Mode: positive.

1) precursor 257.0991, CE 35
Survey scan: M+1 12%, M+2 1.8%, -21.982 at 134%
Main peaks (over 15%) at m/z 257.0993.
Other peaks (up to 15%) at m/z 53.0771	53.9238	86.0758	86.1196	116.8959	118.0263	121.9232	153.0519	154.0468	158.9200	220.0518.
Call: The ion is C10H18NaO6+. This ion alone may not settle the call. Elutes at 3.1 min.

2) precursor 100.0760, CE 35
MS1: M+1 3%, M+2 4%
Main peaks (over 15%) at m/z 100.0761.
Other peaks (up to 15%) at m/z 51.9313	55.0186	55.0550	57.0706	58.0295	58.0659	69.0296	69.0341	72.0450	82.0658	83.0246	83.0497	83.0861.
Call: Ion C5H10NO+, likely [M+H]+ of C5H9NO; structure open. Elutes at 3.2 min.
Ranked candidates for C5H9NO [M+H]+: Butyl isocyanate, CCCCN=C=O 16%; 4-ethylazetidin-2-one, CCC1CC(=O)N1 7%; none of these 77%

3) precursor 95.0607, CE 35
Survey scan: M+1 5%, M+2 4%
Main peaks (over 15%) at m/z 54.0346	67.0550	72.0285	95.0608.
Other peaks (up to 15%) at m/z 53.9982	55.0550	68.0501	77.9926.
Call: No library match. No confident formula. Losses from the precursor: HCN to 68.0501. By mass alone: 68.0501 C4H6N+. Elutes at 3.2 min.

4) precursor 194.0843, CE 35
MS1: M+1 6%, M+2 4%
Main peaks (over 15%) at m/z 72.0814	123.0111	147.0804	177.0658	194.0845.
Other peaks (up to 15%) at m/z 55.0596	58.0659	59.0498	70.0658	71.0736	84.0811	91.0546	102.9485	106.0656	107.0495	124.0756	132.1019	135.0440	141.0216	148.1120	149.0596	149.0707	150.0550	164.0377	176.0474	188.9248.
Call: Tentative composition C7H16NO3S+. Elutes at 3.2 min.

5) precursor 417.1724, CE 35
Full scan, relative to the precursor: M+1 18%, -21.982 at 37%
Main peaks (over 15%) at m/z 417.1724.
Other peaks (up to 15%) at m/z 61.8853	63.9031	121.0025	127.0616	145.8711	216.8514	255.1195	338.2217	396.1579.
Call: The ion is C17H30NaO10+. This ion alone may not settle the call. Elutes at 3.2 min.

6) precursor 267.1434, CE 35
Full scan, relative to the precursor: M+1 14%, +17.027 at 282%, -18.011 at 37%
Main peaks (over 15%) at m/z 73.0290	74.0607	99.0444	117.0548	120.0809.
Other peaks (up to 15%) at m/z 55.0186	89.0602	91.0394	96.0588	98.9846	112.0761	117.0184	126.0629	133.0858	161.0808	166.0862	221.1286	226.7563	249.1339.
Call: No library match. No confident formula. By mass alone: 120.0809 C8H10N+, 117.0548 C5H9O3+, 99.0444 C5H7O2+, 74.0607 C3H8NO+, 73.0290 C3H5O2+. Elutes at 3.2 min.

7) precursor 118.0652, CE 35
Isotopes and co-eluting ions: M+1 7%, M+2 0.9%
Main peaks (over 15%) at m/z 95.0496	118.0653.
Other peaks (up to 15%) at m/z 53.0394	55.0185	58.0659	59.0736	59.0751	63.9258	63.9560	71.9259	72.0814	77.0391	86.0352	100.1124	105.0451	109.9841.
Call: Tentative composition C8H8N+. Elutes at 3.3 min.

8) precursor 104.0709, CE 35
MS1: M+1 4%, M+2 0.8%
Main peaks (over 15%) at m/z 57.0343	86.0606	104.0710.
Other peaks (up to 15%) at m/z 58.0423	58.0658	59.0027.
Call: Likely 3-aminoisobutanoic acid, CC(CN)C(=O)O (C4H9NO2, [M+H]+). Elutes at 3.3 min.
Ranked candidates for C4H9NO2 [M+H]+: 3-aminoisobutanoic acid, CC(CN)C(=O)O 80%; none of these 20%

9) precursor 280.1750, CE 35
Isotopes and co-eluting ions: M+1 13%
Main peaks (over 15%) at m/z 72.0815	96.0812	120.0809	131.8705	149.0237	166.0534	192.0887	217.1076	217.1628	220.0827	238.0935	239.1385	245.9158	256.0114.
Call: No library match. No confident formula. By mass alone: 120.0809 C8H10N+, 96.0812 C6H10N+. Elutes at 3.3 min.

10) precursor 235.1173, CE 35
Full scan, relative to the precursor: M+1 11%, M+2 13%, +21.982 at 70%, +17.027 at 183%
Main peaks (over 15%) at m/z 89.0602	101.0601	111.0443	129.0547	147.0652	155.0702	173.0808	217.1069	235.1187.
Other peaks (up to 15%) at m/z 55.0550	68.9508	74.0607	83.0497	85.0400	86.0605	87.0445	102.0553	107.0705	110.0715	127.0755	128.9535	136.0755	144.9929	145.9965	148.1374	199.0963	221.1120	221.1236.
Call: Tentatively 6-[2-(2-hydroxyethoxy)ethoxy]-6-oxohexanoic acid, O=C(O)CCCCC(=O)OCCOCCO (C10H18O6, [M+H]+). Class: Hydroxy acids and derivatives. Elutes at 3.3 min.
Ranked candidates for C10H18O6 [M+H]+: 6-[2-(2-hydroxyethoxy)ethoxy]-6-oxohexanoic acid, O=C(O)CCCCC(=O)OCCOCCO 53%; bis(2-hydroxyethyl) hexanedioate, O=C(CCCCC(=O)OCCO)OCCO 18%; none of these 29%

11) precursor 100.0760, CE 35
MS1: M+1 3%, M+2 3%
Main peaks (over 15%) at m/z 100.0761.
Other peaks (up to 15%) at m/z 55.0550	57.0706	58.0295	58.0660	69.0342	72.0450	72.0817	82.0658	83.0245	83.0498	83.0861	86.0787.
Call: Ion C5H10NO+, likely [M+H]+ of C5H9NO; structure open. Elutes at 3.3 min.
Ranked candidates for C5H9NO [M+H]+: Butyl isocyanate, CCCCN=C=O 17%; 4-ethylazetidin-2-one, CCC1CC(=O)N1 7%; none of these 76%

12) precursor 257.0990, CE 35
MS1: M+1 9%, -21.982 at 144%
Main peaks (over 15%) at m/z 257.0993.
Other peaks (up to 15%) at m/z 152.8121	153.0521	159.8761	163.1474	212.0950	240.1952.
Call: The ion is C10H18NaO6+. This ion alone may not settle the call. Elutes at 3.4 min.

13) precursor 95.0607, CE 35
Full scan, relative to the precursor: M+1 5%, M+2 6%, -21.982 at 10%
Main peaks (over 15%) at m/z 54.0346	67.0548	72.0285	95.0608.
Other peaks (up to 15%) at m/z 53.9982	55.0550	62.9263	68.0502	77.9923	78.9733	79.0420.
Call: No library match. No confident formula. Losses from the precursor: HCN to 68.0502. By mass alone: 68.0502 C4H6N+, 67.0548 C5H7+. Elutes at 3.4 min.

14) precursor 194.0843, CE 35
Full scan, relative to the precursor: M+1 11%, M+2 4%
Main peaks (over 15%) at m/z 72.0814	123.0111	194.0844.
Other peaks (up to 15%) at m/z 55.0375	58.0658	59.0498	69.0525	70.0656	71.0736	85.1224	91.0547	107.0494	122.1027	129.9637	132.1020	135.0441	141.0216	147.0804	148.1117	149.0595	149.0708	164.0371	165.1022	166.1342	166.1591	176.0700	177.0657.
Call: Tentative composition C7H16NO3S+. Elutes at 3.4 min.

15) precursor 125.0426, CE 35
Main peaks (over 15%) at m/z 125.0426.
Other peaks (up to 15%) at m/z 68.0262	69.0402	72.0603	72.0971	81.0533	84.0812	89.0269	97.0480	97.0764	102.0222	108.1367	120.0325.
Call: Tentative composition C6H6NO2+. The selected precursor is its M+1 isotope peak. The spectrum may be mixed. Elutes at 3.4 min.

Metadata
Mass spectrometer: Q Exactive
Preparation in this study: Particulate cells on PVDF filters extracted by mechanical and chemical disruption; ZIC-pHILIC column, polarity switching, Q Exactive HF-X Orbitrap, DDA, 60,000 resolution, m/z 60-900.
Setting: Puget Sound seawater, 8 m depth, summer
Latitude and longitude as deposited: 48.15 N, 123.01 W
Dose: 90 nM
Time: 96 hours
Method: HILIC positive mode DDA
Material: marine particulate matter on filter
Treatment: 13C7,15N-labelled homarine
Data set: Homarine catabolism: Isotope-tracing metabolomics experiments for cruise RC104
